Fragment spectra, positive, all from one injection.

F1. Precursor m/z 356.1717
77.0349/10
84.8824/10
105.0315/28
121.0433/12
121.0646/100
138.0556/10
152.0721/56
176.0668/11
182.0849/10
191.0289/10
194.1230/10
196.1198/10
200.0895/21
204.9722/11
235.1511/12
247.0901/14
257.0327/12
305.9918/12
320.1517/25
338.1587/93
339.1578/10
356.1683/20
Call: Tentatively Emiglitate, CCOC(=O)c1ccc(OCCN2CC(O)C(O)C(O)C2CO)cc1 (C17H25NO7, [M+H]+). Elutes at 1.4 min.

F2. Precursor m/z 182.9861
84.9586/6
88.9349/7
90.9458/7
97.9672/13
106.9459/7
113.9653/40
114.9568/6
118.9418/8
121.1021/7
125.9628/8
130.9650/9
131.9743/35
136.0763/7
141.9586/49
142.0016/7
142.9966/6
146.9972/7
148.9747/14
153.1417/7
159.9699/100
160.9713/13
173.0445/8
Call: Reads as inorganic or metal-containing ion. Elutes at 1.4 min.

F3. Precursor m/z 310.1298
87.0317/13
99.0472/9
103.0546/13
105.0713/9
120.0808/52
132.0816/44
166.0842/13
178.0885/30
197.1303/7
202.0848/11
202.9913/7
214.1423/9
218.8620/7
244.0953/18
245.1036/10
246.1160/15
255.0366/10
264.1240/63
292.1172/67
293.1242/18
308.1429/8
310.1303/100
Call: The ion is C15H20NO6+. Elutes at 1.4 min.
Peak formulas, by exact mass: 103.0546: C8H7+; 120.0808: C8H10N+ (loss of C7H10O6); 132.0816: C9H10N+ (loss of C6H10O6); 244.0953: C11H16O6+•; 264.1240: C14H18NO4+ (loss of CH2O2); 310.1303: C15H20NO6+ precursor

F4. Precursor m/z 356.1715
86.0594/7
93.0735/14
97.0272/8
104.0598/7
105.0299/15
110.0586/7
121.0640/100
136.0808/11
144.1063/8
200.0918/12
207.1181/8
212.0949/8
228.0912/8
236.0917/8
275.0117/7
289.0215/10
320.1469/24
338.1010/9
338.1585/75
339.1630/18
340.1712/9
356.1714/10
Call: Ion formula probably C17H26NO7+. Elutes at 1.4 min.

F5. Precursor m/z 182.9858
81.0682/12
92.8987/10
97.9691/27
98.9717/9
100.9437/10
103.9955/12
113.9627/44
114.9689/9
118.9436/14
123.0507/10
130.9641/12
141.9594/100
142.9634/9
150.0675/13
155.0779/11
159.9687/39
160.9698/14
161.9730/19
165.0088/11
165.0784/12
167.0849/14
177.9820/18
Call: Reads as inorganic or metal-containing ion. Elutes at 1.4 min.

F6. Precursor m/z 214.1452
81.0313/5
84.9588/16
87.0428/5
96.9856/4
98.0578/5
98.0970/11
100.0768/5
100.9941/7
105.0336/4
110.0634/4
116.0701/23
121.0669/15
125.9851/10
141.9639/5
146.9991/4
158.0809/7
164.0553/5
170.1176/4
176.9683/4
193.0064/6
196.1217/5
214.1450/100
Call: Ion formula probably C11H20NO3+. A better scan would help confirm this. Elutes at 1.4 min.

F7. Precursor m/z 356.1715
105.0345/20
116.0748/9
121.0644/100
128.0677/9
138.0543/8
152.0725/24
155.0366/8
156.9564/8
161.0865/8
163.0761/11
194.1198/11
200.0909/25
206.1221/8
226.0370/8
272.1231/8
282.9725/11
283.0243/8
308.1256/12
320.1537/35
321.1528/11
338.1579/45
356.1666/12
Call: Ion formula probably C17H26NO7+. Elutes at 1.4 min.

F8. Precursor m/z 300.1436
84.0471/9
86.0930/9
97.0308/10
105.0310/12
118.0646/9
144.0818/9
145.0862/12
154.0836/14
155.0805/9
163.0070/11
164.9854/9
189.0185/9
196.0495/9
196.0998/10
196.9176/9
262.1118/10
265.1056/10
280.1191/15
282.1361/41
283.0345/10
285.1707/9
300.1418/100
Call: Neutral losses: H2O + NH3 to 265.1056. By mass alone: 145.0862 C7H13O3+. Elutes at 1.4 min.

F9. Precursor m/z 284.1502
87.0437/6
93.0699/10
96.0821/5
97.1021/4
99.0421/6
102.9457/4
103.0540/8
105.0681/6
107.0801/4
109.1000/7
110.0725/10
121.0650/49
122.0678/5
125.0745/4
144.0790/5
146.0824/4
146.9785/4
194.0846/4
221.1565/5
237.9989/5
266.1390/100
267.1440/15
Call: Ion C14H22NO5+, likely [M+H]+ of C14H21NO5; structure open. Elutes at 1.4 min.
Peak formulas, by exact mass: 87.0437: C4H7O2+ (loss of C10H15NO3); 93.0699: C7H9+ (loss of C7H13NO5); 103.0540: C8H7+ (loss of C6H15NO5); 121.0650: C8H9O+ (loss of C6H13NO4); 146.0824: C6H12NO3+ (loss of C8H10O2); 266.1390: C14H20NO4+ (loss of H2O)

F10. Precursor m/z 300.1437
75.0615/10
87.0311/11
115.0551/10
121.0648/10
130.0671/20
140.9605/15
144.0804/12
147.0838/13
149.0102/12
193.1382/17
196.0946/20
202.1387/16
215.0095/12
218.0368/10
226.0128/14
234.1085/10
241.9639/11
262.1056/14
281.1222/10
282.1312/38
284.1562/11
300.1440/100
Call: By mass alone: 121.0648 C8H9O+. Elutes at 1.4 min.

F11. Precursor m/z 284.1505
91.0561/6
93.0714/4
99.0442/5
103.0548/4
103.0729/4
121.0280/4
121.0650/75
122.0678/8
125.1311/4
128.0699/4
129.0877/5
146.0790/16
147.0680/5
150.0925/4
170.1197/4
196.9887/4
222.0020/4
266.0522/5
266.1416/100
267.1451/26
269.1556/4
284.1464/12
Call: Ion formula probably C14H22NO5+. A better scan would help confirm this. Elutes at 1.5 min.

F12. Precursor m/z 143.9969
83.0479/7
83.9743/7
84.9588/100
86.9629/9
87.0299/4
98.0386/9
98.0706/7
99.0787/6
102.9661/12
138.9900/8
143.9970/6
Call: Reads as inorganic or metal-containing ion. A better scan would help confirm this. Elutes at 1.5 min.

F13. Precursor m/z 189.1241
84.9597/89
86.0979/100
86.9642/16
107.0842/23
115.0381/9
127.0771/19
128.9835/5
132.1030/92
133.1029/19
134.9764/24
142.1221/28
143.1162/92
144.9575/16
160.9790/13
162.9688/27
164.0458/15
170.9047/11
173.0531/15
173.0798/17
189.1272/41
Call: The ion is C8H17N2O3+. Elutes at 1.5 min.

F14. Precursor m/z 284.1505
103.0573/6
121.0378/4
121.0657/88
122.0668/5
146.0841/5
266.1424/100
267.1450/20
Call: Ion formula probably C14H22NO5+. A better scan would help confirm this. Elutes at 1.5 min.

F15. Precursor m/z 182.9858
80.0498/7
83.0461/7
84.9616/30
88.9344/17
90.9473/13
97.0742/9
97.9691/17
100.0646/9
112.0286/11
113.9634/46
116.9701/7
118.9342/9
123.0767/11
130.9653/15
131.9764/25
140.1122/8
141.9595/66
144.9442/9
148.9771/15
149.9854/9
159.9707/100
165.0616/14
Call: Reads as inorganic or metal-containing ion. Elutes at 1.5 min.

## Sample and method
Organism or sample type: Homo sapiens
Instrument: maXis
Sample metadata: clinical group: rotavirus vaccine non-responder; cesarean delivery: No; material: stool; extract: 90% ethanol; treatment: antibiotic use: <1 week
Data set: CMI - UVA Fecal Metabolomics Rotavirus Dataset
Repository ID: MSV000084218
